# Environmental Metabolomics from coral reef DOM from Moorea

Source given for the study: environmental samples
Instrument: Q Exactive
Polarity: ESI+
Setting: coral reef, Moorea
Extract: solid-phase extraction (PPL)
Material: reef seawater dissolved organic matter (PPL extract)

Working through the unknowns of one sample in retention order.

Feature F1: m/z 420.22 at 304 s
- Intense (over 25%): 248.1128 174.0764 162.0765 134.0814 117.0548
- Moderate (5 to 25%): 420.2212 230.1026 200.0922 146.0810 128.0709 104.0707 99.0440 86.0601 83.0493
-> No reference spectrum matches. No confident formula. Small ions: 174.0764 C7H12NO4+, 162.0765 C6H12NO4+, 146.0810 C6H12NO3+, 134.0814 C5H12NO3+, 128.0709 C6H10NO2+, 117.0548 C5H9O3+, 104.0707 C4H10NO2+, 99.0440 C5H7O2+, 86.0601 C4H8NO+, 83.0493 C5H7O+.

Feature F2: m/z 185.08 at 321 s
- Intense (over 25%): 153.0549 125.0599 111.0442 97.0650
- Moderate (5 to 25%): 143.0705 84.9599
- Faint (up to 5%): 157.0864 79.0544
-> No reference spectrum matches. No confident formula. Small ions: 153.0549 C8H9O3+, 143.0705 C7H11O3+, 125.0599 C7H9O2+, 111.0442 C6H7O2+, 97.0650 C6H9O+.

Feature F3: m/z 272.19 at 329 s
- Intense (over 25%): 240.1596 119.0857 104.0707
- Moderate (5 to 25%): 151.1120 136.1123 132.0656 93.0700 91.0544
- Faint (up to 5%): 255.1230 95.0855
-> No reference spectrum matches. No confident formula. Small ions: 136.1123 C9H14N+, 93.0700 C7H9+.
